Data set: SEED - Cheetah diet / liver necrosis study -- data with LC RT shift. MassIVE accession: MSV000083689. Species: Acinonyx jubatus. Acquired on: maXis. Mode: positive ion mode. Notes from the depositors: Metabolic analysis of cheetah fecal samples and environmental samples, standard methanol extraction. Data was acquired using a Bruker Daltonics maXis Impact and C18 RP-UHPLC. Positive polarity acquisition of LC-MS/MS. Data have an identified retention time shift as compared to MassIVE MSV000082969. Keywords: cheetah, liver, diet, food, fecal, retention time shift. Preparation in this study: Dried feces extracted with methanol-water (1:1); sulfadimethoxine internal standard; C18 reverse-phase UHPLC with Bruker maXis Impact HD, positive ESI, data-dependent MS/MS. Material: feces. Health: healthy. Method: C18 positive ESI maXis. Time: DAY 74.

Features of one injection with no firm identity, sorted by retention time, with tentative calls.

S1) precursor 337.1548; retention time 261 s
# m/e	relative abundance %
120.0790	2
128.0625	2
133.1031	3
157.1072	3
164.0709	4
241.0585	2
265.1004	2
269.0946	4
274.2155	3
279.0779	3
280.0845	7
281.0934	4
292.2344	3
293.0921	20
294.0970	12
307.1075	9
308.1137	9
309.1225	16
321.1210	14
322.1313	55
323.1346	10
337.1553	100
C20H21N2O3+; most likely C20H20N2O3 as [M+H]+. No structure assigned.
Peaks: 164.0709: C9H10NO2+; 280.0845: C16H12N2O3+•; 293.0921: C17H13N2O3+; 307.1075: C18H15N2O3+; 309.1225: C18H17N2O3+; 322.1313: C19H18N2O3+•; 337.1553: C20H21N2O3+ precursor

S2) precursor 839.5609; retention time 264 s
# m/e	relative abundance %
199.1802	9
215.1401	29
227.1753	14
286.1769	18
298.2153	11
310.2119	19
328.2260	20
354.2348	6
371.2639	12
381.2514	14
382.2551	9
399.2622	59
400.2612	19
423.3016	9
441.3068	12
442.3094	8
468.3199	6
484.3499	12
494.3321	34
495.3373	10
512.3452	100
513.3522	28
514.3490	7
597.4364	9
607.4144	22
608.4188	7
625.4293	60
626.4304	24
Tentative composition C48H80NaO10+. This scan alone may not settle the call.

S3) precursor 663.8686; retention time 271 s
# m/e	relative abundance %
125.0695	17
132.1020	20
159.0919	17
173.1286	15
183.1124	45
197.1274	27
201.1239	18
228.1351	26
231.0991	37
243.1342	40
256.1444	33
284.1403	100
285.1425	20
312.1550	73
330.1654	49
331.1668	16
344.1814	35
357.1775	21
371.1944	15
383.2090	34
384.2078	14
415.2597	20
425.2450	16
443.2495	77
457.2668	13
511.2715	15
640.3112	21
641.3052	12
Low-mass fragments fit 173.1286 C8H17N2O2+, 159.0919 C10H11N2+, 132.1020 C6H14NO2+.

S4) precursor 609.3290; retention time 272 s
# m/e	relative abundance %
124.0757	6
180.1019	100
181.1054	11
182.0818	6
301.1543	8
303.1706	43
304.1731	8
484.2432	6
C33H45N4O7+; most likely C33H44N4O7 as [M+H]+. No structure assigned. Class: Tetrapyrroles and derivatives.
Structure candidates for C33H44N4O7 [M+H]+, most likely first: CCC1=C(C)C(Cc2[nH]c(Cc3[nH]c(CC4NC(=O)C(C)=C4CCO)c(C)c3CCC(=O)O)c(CCC(=O)O)c2C)NC1=O (0.30); CC=C1C(=O)NC(Cc2[nH]c(Cc3[nH]c(=CC4NC(=O)C(C)C4CC)c(=CO)c3CCC(=O)O)c(CCC(=O)O)c2C)C1C (0.04); CCC1C(=O)NC(Cc2[nH]c(Cc3[nH]c(C=C4NC(=O)C(C)C4CC)c(C)c3CCC(=O)O)c(CCC(=O)O)c2C)C1=CO (0.04); something else (0.62)
Peaks: 124.0757: C7H10NO+; 180.1019: C10H14NO2+; 182.0818: C9H12NO3+; 301.1543: C17H21N2O3+; 303.1706: C17H23N2O3+; 484.2432: C26H34N3O6+

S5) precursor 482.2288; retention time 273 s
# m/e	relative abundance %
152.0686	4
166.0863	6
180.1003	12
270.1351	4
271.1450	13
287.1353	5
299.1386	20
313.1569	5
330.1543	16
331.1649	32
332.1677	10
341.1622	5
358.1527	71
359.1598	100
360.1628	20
C26H32N3O6+; most likely C26H31N3O6 as [M+H]+. No structure assigned. Class: Tetrapyrroles and derivatives.
Peaks: 166.0863: C9H12NO2+; 299.1386: C17H19N2O3+; 331.1649: C18H23N2O4+; 358.1527: C19H22N2O5+•; 359.1598: C19H23N2O5+

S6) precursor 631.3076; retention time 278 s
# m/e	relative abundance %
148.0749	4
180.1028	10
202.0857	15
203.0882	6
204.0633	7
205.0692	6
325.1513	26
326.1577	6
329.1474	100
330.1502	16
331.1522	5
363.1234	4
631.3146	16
Tentative composition C33H44N4NaO7+.
Structure candidates for C33H44N4O7 [M+Na]+, most likely first: CCC1=C(C)C(Cc2[nH]c(Cc3[nH]c(CC4NC(=O)C(C)=C4CCO)c(C)c3CCC(=O)O)c(CCC(=O)O)c2C)NC1=O (0.25); something else (0.75)
Peaks: 148.0749: C9H10NO+; 202.0857: C12H12NO2+; 204.0633: C9H11NNaO3+; 205.0692: C7H10N4NaO2+; 329.1474: C16H22N2NaO4+; 363.1234: C22H19O5+; 631.3146: C33H44N4NaO7+ precursor

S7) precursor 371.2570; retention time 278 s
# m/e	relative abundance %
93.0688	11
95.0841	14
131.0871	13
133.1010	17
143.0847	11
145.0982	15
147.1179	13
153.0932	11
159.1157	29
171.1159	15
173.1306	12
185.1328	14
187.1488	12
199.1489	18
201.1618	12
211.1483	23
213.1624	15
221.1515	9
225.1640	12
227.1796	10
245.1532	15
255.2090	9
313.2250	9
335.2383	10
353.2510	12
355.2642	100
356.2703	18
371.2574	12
Tentative composition C24H35O3+.

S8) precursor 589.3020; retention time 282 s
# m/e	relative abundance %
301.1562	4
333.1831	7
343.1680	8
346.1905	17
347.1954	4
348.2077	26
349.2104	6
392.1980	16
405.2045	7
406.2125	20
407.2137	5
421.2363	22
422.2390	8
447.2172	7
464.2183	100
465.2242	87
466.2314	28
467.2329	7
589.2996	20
C33H41N4O6+; most likely C33H40N4O6 as [M+H]+. No structure assigned. Class: Tetrapyrroles and derivatives.
Structure candidates for C33H40N4O6 [M+H]+, most likely first: CC=C1C(=CC2=NC(=Cc3[nH]c(CC4NC(=O)C(CC)=C4C)c(C)c3CCC(=O)O)C(CCC(=O)O)=C2C)NC(=O)C1C (in silico) (0.13); something else (0.87)
Peaks: 343.1680: C24H23O2+; 346.1905: C22H24N3O+; 348.2077: C22H26N3O+; 406.2125: C24H28N3O3+; 421.2363: C27H33O4+; 447.2172: C28H31O5+; 464.2183: C26H30N3O5+; 465.2242: C26H31N3O5+•; 466.2314: C26H32N3O5+; 589.2996: C33H41N4O6+ precursor

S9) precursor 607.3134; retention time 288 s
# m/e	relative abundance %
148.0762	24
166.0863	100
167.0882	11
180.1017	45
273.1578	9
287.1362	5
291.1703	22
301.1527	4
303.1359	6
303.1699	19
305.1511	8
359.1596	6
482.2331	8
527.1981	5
Tentative composition C33H43N4O7+. Class: Tetrapyrroles and derivatives.
Peaks: 148.0762: C9H10NO+; 166.0863: C9H12NO2+; 180.1017: C10H14NO2+; 291.1703: C16H23N2O3+; 303.1699: C17H23N2O3+; 359.1596: C19H23N2O5+; 482.2331: C31H32NO4+

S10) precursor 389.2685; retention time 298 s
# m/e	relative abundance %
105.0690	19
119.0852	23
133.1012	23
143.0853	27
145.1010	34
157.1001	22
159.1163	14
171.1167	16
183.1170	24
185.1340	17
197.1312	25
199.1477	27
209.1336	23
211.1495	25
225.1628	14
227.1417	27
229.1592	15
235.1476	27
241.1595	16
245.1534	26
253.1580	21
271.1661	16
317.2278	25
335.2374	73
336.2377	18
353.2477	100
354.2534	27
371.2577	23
[M+H-H2O]+ of C24H38O5; best candidate, uncertain: 7-Ketodeoxycholic acid, CC(CCC(=O)O)C1CCC2C3C(=O)CC4CC(O)CCC4(C)C3CC(O)C12C. Class: Steroids and steroid derivatives.
Structure candidates, most likely first: 7-Ketodeoxycholic acid, CC(CCC(=O)O)C1CCC2C3C(=O)CC4CC(O)CCC4(C)C3CC(O)C12C as [M+H-H2O]+ (0.61); 3,12-Diketocholanic acid, CC(CCC(=O)O)C1CCC2C3CCC4CC(=O)CCC4(C)C3CC(=O)C12C as [M+H]+ (0.06); something else (0.33)
Peaks: 105.0690: C8H9+; 119.0852: C9H11+; 133.1012: C10H13+; 143.0853: C11H11+; 145.1010: C11H13+; 157.1001: C12H13+; 159.1163: C12H15+; 171.1167: C13H15+; 183.1170: C14H15+; 199.1477: C15H19+; 225.1628: C17H21+; 229.1592: C16H21O+; 245.1534: C16H21O2+; 335.2374: C24H31O+; 353.2477: C24H33O2+; 371.2577: C24H35O3+

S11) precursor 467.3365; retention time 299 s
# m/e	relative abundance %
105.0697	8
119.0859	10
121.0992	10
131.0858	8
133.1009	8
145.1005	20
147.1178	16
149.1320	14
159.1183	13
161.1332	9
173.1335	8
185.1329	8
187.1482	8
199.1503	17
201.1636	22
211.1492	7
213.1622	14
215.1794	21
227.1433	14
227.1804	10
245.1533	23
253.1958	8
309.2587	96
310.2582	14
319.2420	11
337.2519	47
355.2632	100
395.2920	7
Tentative composition C27H47O6+. Class: Steroids and steroid derivatives.
Structure candidates for C27H46O6 [M+H]+, most likely first: CC(CCC(=O)OCCCO)C1CCC2C3C(O)CC4CC(O)CCC4(C)C3CC(O)C12C (0.26); COCCOC(=O)CCC(C)C1CCC2C3C(O)CC4CC(O)CCC4(C)C3CC(O)C12C (0.06); CC(CCC(=O)OCC(O)CO)C1CCC2C3C(O)CC4CC(O)CCC4(C)C3CCC12C (in silico) (0.03); something else (0.65)
Peaks: 105.0697: C8H9+; 119.0859: C9H11+; 131.0858: C10H11+; 133.1009: C10H13+; 145.1005: C11H13+; 149.1320: C11H17+; 161.1332: C12H17+; 185.1329: C14H17+; 187.1482: C14H19+; 201.1636: C15H21+; 215.1794: C16H23+; 227.1433: C16H19O+; 245.1533: C16H21O2+; 253.1958: C19H25+; 319.2420: C24H31+; 337.2519: C24H33O+; 355.2632: C24H35O2+

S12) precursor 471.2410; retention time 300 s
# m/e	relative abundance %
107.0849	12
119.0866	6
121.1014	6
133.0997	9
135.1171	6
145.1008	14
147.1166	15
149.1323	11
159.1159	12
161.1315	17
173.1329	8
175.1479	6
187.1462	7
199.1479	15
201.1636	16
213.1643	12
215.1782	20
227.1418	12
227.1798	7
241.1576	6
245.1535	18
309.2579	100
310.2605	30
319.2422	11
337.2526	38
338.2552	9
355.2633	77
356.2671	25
C24H39O7S+; most likely C24H38O7S as [M+H]+. No structure assigned. Class: Steroids and steroid derivatives.
Structure candidates for C24H38O7S [M+H]+, most likely first: CC(CCC(=O)O)C1CCC2C3CCC4CC(OS(=O)(=O)O)CCC4(C)C3CC(=O)C12C (in silico) (0.13); something else (0.87)
Peaks: 107.0849: C8H11+; 121.1014: C9H13+; 135.1171: C10H15+; 145.1008: C11H13+; 147.1166: C11H15+; 149.1323: C11H17+; 159.1159: C12H15+; 161.1315: C12H17+; 173.1329: C13H17+; 175.1479: C13H19+; 199.1479: C15H19+; 201.1636: C15H21+; 213.1643: C16H21+; 227.1798: C17H23+; 241.1576: C17H21O+; 245.1535: C16H21O2+; 309.2579: C23H33+

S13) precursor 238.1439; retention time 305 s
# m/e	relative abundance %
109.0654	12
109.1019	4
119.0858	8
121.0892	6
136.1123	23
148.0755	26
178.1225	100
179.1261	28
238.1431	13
C13H20NO3+; most likely C13H19NO3 as [M+H]+. No structure assigned.
Peaks: 109.0654: C7H9O+; 109.1019: C8H13+; 119.0858: C9H11+; 136.1123: C9H14N+; 148.0755: C9H10NO+; 178.1225: C11H16NO+; 238.1431: C13H20NO3+ precursor

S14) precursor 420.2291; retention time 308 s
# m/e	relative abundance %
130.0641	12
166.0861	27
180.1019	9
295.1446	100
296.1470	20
Tentative composition C25H30N3O3+.
Peaks: 130.0641: C9H8N+; 166.0861: C9H12NO2+; 180.1019: C10H14NO2+; 295.1446: C18H19N2O2+

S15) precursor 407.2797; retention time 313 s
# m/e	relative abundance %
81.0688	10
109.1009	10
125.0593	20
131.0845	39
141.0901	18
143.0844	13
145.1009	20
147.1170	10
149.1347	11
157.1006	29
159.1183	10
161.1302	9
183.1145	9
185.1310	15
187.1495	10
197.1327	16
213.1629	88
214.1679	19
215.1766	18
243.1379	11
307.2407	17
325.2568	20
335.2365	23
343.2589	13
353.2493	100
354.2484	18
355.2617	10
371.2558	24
C24H39O5+; most likely C24H38O5 as [M+H]+. No structure assigned. This scan alone may not settle the call.
Peaks: 81.0688: C6H9+; 109.1009: C8H13+; 125.0593: C7H9O2+; 131.0845: C10H11+; 141.0901: C8H13O2+; 143.0844: C11H11+; 145.1009: C11H13+; 147.1170: C11H15+; 157.1006: C12H13+; 197.1327: C15H17+; 213.1629: C16H21+; 307.2407: C23H31+; 335.2365: C24H31O+

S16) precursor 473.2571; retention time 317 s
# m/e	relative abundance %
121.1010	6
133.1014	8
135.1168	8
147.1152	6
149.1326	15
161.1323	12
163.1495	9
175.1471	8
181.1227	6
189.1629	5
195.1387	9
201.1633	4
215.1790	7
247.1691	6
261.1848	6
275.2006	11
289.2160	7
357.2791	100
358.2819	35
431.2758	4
Composition C24H41O7S+; not identified further.

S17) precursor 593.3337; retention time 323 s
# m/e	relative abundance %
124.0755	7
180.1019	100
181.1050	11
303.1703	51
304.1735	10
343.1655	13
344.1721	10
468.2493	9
[M+H]+ of C33H44N4O6; best candidate, uncertain: Urobilinogen, CCC1=C(C)C(Cc2[nH]c(Cc3[nH]c(CC4NC(=O)C(C)=C4CC)c(C)c3CCC(=O)O)c(CCC(=O)O)c2C)NC1=O. Class: Tetrapyrroles and derivatives.
Structure candidates for C33H44N4O6 [M+H]+, most likely first: Urobilinogen, CCC1=C(C)C(Cc2[nH]c(Cc3[nH]c(CC4NC(=O)C(C)=C4CC)c(C)c3CCC(=O)O)c(CCC(=O)O)c2C)NC1=O (0.69); CCC1=C(C)C(Cc2[nH]c(Cc3[nH]c(CC4NC(=O)C(CC)=C4C)c(C)c3CCC(=O)O)c(CCC(=O)O)c2C)NC1=O (0.06); something else (0.25)
Peaks: 124.0755: C7H10NO+; 180.1019: C10H14NO2+; 303.1703: C17H23N2O3+; 343.1655: C19H23N2O4+; 344.1721: C19H24N2O4+•; 468.2493: C26H34N3O5+

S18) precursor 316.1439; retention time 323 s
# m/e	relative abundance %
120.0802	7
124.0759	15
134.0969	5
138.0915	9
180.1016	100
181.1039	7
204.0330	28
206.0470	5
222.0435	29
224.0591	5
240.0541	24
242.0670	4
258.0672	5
Reads as calcium adduct ion (CaC13H26NO5+).

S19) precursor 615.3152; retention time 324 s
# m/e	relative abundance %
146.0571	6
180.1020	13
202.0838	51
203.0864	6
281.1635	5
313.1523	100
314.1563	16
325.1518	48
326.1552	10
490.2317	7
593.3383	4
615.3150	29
[M+Na]+ of C33H44N4O6, probably Urobilinogen, CCC1=C(C)C(Cc2[nH]c(Cc3[nH]c(CC4NC(=O)C(C)=C4CC)c(C)c3CCC(=O)O)c(CCC(=O)O)c2C)NC1=O. Class: Tetrapyrroles and derivatives.
Structure candidates for C33H44N4O6 [M+Na]+, most likely first: Urobilinogen, CCC1=C(C)C(Cc2[nH]c(Cc3[nH]c(CC4NC(=O)C(C)=C4CC)c(C)c3CCC(=O)O)c(CCC(=O)O)c2C)NC1=O (0.72); CCC1=C(C)C(Cc2[nH]c(Cc3[nH]c(CC4NC(=O)C(CC)=C4C)c(C)c3CCC(=O)O)c(CCC(=O)O)c2C)NC1=O (0.08); something else (0.20)
Peaks: 146.0571: C7H9NNaO+; 180.1020: C10H14NO2+; 202.0838: C10H13NNaO2+; 313.1523: C16H22N2NaO3+; 325.1518: C17H22N2NaO3+; 615.3150: C33H44N4NaO6+ precursor
